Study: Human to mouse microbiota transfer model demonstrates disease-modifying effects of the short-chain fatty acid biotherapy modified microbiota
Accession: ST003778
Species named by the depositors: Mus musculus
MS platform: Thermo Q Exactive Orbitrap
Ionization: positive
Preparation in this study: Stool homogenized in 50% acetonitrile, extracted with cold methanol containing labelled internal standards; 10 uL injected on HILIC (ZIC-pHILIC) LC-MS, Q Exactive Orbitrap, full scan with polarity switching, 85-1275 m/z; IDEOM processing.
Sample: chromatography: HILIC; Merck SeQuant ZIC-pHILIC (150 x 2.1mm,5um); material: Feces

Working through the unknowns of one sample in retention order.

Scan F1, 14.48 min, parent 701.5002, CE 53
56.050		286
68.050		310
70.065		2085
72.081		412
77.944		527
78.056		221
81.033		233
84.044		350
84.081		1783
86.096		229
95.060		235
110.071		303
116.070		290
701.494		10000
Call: Low-mass fragments fit 116.070 C5H10NO2+, 110.071 C5H8N3+, 95.060 C5H7N2+, 86.096 C5H12N+, 84.081 C5H10N+, 84.044 C4H6NO+, 81.033 C5H5O+, 78.056 C2H8NO2+, 72.081 C4H10N+, 70.065 C4H8N+, 68.050 C4H6N+, 56.050 C3H6N+.

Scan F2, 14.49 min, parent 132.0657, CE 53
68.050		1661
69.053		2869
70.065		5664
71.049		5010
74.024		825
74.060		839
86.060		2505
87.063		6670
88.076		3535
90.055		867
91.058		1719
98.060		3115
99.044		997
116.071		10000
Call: Likely formula C5H9NO3 ([M+H]+, ion C5H10NO3+).

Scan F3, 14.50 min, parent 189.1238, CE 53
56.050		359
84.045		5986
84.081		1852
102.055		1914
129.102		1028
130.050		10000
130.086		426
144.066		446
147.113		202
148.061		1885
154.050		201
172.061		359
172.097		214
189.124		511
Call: Likely formula C8H16N2O3 ([M+H]+, ion C8H17N2O3+).
Peaks: 84.045 C4H6NO+; 84.081 C5H10N+; 102.055 C4H8NO2+ (C4H9NO lost); 129.102 C6H13N2O+ (C2H4O2 lost); 130.050 C5H8NO3+ (C3H9N lost); 130.086 C6H12NO2+ (C2H5NO lost); 144.066 C6H10NO3+ (C2H7N lost); 189.124 C8H17N2O3+ precursor
Chance of each structure for C8H16N2O3 [M+H]+: N-alpha-acetyllysine, CC(=O)NC(CCCCN)C(=O)O, p=0.22; other, p=0.78

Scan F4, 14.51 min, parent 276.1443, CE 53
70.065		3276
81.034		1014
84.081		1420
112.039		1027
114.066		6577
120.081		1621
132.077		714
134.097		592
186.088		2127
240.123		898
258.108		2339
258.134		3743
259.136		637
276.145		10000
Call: Ion formula probably C12H22NO6+. The spectrum may be mixed.
Peaks: 70.065 C4H8N+; 81.034 C5H5O+; 84.081 C5H10N+; 112.039 C5H6NO2+; 120.081 C8H10N+; 134.097 C9H12N+; 240.123 C12H18NO4+ (2 H2O lost); 258.134 C12H20NO5+ (H2O lost); 276.145 C12H22NO6+ precursor

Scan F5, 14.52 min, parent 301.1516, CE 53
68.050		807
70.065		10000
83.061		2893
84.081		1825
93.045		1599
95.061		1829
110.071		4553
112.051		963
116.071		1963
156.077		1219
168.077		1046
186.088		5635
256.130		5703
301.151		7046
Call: Likely formula C12H20N4O5 ([M+H]+, ion C12H21N4O5+).
Peaks: 68.050 C4H6N+; 70.065 C4H8N+; 83.061 C4H7N2+; 84.081 C5H10N+; 93.045 C5H5N2+; 95.061 C5H7N2+; 110.071 C5H8N3+; 112.051 C4H6N3O+; 116.071 C5H10NO2+; 156.077 C6H10N3O2+; 168.077 C7H10N3O2+; 186.088 C7H12N3O3+; 256.130 C11H18N3O4+ (CH3NO lost); 301.151 C12H21N4O5+ precursor
Chance of each structure for C12H20N4O5 [M+H]+: NC(CCCN=C1NC(=O)C(CC=C(O)CO)N1)C(=O)O (in silico), p=0.11; other, p=0.89

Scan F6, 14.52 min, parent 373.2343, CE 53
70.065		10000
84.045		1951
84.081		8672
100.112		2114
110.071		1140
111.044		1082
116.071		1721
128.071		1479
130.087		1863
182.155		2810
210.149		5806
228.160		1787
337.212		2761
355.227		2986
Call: Likely formula C18H32N2O6 ([M+H]+, ion C18H33N2O6+). The spectrum may be mixed.
Peaks: 70.065 C4H8N+; 84.045 C4H6NO+; 84.081 C5H10N+; 100.112 C6H14N+; 111.044 C6H7O2+; 116.071 C5H10NO2+; 128.071 C6H10NO2+; 130.087 C6H12NO2+; 182.155 C11H20NO+; 210.149 C12H20NO2+; 228.160 C12H22NO3+; 337.212 C18H29N2O4+ (2 H2O lost)
Chance of each structure for C18H32N2O6 [M+H]+: O=C(O)CCCCC(=O)NCCCCCCNC(=O)CCCCC(=O)O, p=0.26; other, p=0.74

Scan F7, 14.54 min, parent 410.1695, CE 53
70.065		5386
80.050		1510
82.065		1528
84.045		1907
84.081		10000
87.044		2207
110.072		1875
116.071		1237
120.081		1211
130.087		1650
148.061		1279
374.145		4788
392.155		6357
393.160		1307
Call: Low-mass fragments fit 148.061 C5H10NO4+, 130.087 C6H12NO2+, 120.081 C8H10N+, 116.071 C5H10NO2+, 110.072 C5H8N3+, 87.044 C4H7O2+, 84.081 C5H10N+, 84.045 C4H6NO+, 82.065 C5H8N+, 80.050 C5H6N+, 70.065 C4H8N+.

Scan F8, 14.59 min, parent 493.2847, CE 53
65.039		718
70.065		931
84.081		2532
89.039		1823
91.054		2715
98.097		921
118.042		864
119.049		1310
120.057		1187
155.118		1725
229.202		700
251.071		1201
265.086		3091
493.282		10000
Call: Low-mass fragments fit 155.118 C8H15N2O+, 98.097 C6H12N+, 91.054 C7H7+, 89.039 C7H5+, 84.081 C5H10N+, 70.065 C4H8N+, 65.039 C5H5+. Candidate ion formulas, none certain: C25H41N4O4S+ 0.32.

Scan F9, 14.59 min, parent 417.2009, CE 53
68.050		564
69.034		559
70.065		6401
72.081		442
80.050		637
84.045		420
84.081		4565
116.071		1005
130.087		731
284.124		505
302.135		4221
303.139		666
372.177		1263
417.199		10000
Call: Low-mass fragments fit 130.087 C6H12NO2+, 116.071 C5H10NO2+, 84.081 C5H10N+, 84.045 C4H6NO+, 80.050 C5H6N+, 72.081 C4H10N+, 70.065 C4H8N+, 69.034 C4H5O+, 68.050 C4H6N+.

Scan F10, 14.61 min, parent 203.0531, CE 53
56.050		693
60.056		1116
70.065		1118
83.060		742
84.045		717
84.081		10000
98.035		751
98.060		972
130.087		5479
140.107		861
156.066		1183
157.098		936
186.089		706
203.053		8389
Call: Low-mass fragments fit 98.060 C5H8NO+, 98.035 C3H4N3O+, 84.045 C4H6NO+, 83.060 C4H7N2+, 56.050 C3H6N+.

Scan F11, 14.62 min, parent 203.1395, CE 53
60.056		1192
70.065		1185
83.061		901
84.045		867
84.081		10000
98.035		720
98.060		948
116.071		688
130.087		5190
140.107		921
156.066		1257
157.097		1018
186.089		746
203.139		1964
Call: Likely formula C9H18N2O3 ([M+H]+, ion C9H19N2O3+). The spectrum may be mixed.
Peaks: 70.065 C4H8N+; 83.061 C4H7N2+; 84.045 C4H6NO+; 84.081 C5H10N+; 98.060 C5H8NO+; 116.071 C5H10NO2+ (C4H9NO lost); 130.087 C6H12NO2+ (C3H7NO lost); 140.107 C8H14NO+ (CH5NO2 lost); 157.097 C7H13N2O2+ (C2H6O lost); 203.139 C9H19N2O3+ precursor
Chance of each structure for C9H18N2O3 [M+H]+: N6-Propionyl-lysine, CCC(=O)NCCCCC(N)C(=O)O, p=0.11; 6-amino-2-(propanoylamino)hexanoic acid, CCC(=O)NC(CCCCN)C(=O)O (in silico), p=0.05; other, p=0.84

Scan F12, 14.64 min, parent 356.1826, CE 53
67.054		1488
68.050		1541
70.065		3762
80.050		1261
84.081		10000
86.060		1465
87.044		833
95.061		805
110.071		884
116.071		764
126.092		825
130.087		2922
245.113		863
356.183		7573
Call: Candidate ion formulas, none certain: C16H26N3O6+ 0.72. The first would be C16H25N3O6 as [M+H]+. If C16H26N3O6+: main product ions: 245.113 C10H17N2O5+, 130.087 C6H12NO2+, 126.092 C7H12NO+, 116.071 C5H10NO2+, 110.071 C5H8N3+, 95.061 C5H7N2+, 87.044 C4H7O2+, 86.060 C4H8NO+, 84.081 C5H10N+, 80.050 C5H6N+, 70.065 C4H8N+, 68.050 C4H6N+, 67.054 C5H7+.

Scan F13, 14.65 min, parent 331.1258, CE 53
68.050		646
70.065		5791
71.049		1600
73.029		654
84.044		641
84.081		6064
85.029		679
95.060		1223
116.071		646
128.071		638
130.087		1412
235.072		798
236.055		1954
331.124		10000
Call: Candidate ion formulas, none certain: C12H19N4O7+ 0.62. The first would be C12H18N4O7 as [M+H]+. If C12H19N4O7+: main product ions: 236.055 C11H10NO5+, 235.072 C11H11N2O4+, 130.087 C6H12NO2+, 128.071 C6H10NO2+, 116.071 C5H10NO2+, 95.060 C5H7N2+, 85.029 C4H5O2+, 84.081 C5H10N+, 84.044 C4H6NO+, 73.029 C3H5O2+, 71.049 C4H7O+, 70.065 C4H8N+, 68.050 C4H6N+.

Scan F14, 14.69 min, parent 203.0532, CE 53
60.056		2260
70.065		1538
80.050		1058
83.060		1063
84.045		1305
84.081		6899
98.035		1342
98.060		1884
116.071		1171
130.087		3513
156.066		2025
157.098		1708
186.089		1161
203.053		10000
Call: Low-mass fragments fit 98.060 C5H8NO+, 98.035 C3H4N3O+, 84.045 C4H6NO+, 83.060 C4H7N2+, 80.050 C5H6N+.

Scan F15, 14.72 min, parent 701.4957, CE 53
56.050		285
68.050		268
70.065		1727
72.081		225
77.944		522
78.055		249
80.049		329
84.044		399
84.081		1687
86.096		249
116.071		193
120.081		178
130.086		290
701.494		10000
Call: Low-mass fragments fit 130.086 C6H12NO2+, 120.081 C8H10N+, 116.071 C5H10NO2+, 86.096 C5H12N+, 84.081 C5H10N+, 84.044 C4H6NO+, 80.049 C5H6N+, 78.055 C2H8NO2+, 72.081 C4H10N+, 70.065 C4H8N+, 68.050 C4H6N+, 56.050 C3H6N+.

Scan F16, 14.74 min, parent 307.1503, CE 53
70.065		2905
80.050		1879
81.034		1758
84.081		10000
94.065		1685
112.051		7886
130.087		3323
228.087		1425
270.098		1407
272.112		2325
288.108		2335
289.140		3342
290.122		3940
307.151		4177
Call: Likely formula C12H22N2O7 ([M+H]+, ion C12H23N2O7+).
Peaks: 70.065 C4H8N+; 80.050 C5H6N+; 81.034 C5H5O+; 84.081 C5H10N+; 94.065 C6H8N+; 130.087 C6H12NO2+; 228.087 C10H14NO5+ (C2H9NO2 lost); 272.112 C12H18NO6+ (H2O + NH3 lost); 289.140 C12H21N2O6+ (H2O lost); 307.151 C12H23N2O7+ precursor

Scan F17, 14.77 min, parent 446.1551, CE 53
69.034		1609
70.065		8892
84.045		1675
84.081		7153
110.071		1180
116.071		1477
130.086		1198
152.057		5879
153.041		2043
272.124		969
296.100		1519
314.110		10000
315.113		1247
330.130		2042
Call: Low-mass fragments fit 130.086 C6H12NO2+, 116.071 C5H10NO2+, 110.071 C5H8N3+, 84.081 C5H10N+, 84.045 C4H6NO+, 70.065 C4H8N+, 69.034 C4H5O+.

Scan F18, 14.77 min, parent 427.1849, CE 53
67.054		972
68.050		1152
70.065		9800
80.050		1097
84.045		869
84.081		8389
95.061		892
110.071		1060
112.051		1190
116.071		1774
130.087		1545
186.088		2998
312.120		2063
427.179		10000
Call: Low-mass fragments fit 130.087 C6H12NO2+, 116.071 C5H10NO2+, 112.051 C4H6N3O+, 110.071 C5H8N3+, 95.061 C5H7N2+, 84.081 C5H10N+, 84.045 C4H6NO+, 80.050 C5H6N+, 70.065 C4H8N+, 68.050 C4H6N+, 67.054 C5H7+. Candidate ion formulas, none certain: C19H23N8O4+ 0.37.

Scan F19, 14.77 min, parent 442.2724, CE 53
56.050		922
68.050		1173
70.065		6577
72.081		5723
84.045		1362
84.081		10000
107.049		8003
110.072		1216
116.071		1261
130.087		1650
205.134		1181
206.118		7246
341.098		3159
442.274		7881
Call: Candidate ion formulas, none certain: C23H41NO5P+ 0.79; C25H36N3O4+ 0.18. If C23H41NO5P+: peaks explained: 206.118 C12H16NO2+, 130.087 C6H12NO2+, 116.071 C5H10NO2+, 107.049 C7H7O+, 84.081 C5H10N+, 84.045 C4H6NO+, 72.081 C4H10N+, 70.065 C4H8N+, 68.050 C4H6N+, 56.050 C3H6N+.

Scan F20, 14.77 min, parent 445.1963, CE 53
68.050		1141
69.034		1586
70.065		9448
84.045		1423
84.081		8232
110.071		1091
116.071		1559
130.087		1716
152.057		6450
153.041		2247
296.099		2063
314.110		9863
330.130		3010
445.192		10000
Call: Low-mass fragments fit 130.087 C6H12NO2+, 116.071 C5H10NO2+, 110.071 C5H8N3+, 84.081 C5H10N+, 84.045 C4H6NO+, 70.065 C4H8N+, 69.034 C4H5O+, 68.050 C4H6N+.

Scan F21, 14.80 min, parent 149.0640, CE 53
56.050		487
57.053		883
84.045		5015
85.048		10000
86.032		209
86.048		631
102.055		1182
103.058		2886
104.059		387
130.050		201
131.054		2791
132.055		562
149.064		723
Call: Precursor loses H2O to 131.054, CH2O2 to 103.058, CH2O2 + H2O to 85.048.

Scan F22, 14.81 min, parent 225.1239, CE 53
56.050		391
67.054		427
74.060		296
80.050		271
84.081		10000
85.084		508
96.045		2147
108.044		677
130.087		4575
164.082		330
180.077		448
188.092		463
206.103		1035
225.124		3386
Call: The ion is C11H17N2O3+. Class: Carboxylic acids and derivatives.
Peaks: 67.054 C5H7+; 84.081 C5H10N+; 96.045 C5H6NO+; 108.044 C6H6NO+; 130.087 C6H12NO2+ (C5H5NO lost); 225.124 C11H17N2O3+ precursor
Chance of each structure: 2-amino-6-(3-hydroxypyridin-1-ium-1-yl)hexanoic acid, NC(CCCC[n+]1cccc(O)c1)C(=O)O as [M]+, p=0.30; NC(CCCCn1ccc(=O)cc1)C(=O)O as [M+H]+ (in silico), p=0.04; other, p=0.66

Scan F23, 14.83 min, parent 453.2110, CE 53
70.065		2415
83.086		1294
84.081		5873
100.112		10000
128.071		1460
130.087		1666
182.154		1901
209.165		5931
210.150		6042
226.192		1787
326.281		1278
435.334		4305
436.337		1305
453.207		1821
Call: Low-mass fragments fit 130.087 C6H12NO2+, 128.071 C6H10NO2+, 100.112 C6H14N+, 84.081 C5H10N+, 83.086 C6H11+, 70.065 C4H8N+. The spectrum may be mixed.

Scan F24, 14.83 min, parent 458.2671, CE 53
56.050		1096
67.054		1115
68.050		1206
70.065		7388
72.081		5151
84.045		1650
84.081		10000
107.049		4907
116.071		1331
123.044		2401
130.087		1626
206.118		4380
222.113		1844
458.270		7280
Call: Candidate ion formulas, none certain: C23H41NO6P+ 0.74; C25H36N3O5+ 0.22. The first would be C23H40NO6P as [M+H]+. If C23H41NO6P+: fragments: 222.113 C12H16NO3+, 206.118 C12H16NO2+, 130.087 C6H12NO2+, 123.044 C7H7O2+, 116.071 C5H10NO2+, 107.049 C7H7O+, 84.081 C5H10N+, 84.045 C4H6NO+, 72.081 C4H10N+, 70.065 C4H8N+, 68.050 C4H6N+, 67.054 C5H7+, 56.050 C3H6N+.

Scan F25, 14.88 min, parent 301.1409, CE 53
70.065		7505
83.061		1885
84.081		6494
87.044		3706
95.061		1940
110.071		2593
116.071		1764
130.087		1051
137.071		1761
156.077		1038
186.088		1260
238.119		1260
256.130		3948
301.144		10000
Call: Low-mass fragments fit 137.071 C7H9N2O+, 130.087 C6H12NO2+, 116.071 C5H10NO2+, 110.071 C5H8N3+, 95.061 C5H7N2+, 87.044 C4H7O2+, 84.081 C5H10N+, 83.061 C4H7N2+, 70.065 C4H8N+. The spectrum may be mixed.

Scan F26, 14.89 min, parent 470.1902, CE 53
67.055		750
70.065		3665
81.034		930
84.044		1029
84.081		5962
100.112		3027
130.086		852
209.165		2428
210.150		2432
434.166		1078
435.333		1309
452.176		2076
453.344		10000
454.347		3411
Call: Low-mass fragments fit 130.086 C6H12NO2+, 100.112 C6H14N+, 84.081 C5H10N+, 84.044 C4H6NO+, 81.034 C5H5O+, 70.065 C4H8N+, 67.055 C5H7+.

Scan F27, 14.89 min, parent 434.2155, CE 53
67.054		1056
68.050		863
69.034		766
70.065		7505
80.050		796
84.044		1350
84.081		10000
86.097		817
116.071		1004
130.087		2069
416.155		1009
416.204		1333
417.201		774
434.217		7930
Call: Low-mass fragments fit 130.087 C6H12NO2+, 116.071 C5H10NO2+, 86.097 C5H12N+, 84.081 C5H10N+, 84.044 C4H6NO+, 80.050 C5H6N+, 70.065 C4H8N+, 69.034 C4H5O+, 68.050 C4H6N+, 67.054 C5H7+. Candidate ion formulas, none certain: C27H32NO2S+ 0.47; C21H33NNaO7+ 0.42. The spectrum may be mixed.

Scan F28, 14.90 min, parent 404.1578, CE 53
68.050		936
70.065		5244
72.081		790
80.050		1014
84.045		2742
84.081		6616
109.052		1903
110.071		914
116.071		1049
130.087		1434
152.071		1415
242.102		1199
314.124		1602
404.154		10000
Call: Low-mass fragments fit 152.071 C8H10NO2+, 130.087 C6H12NO2+, 116.071 C5H10NO2+, 110.071 C5H8N3+, 84.081 C5H10N+, 84.045 C4H6NO+, 80.050 C5H6N+, 72.081 C4H10N+, 70.065 C4H8N+, 68.050 C4H6N+.

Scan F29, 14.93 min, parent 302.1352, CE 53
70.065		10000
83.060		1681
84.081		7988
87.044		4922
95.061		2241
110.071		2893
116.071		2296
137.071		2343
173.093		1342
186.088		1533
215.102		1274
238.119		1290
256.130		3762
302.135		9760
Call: Likely formula C12H19N3O6 ([M+H]+, ion C12H20N3O6+). The spectrum may be mixed.
Peaks: 70.065 C4H8N+; 83.060 C4H7N2+; 84.081 C5H10N+; 87.044 C4H7O2+; 95.061 C5H7N2+; 110.071 C5H8N3+; 116.071 C5H10NO2+; 137.071 C7H9N2O+; 173.093 C7H13N2O3+; 186.088 C7H12N3O3+; 215.102 C9H15N2O4+ (C3H5NO2 lost); 238.119 C11H16N3O3+ (CH2O2 + H2O lost); 256.130 C11H18N3O4+ (CH2O2 lost); 302.135 C12H20N3O6+ precursor
Chance of each structure for C12H19N3O6 [M+H]+: Glypromate, NCC(=O)N1CCCC1C(=O)NC(CCC(=O)O)C(=O)O, p=0.12; other, p=0.88
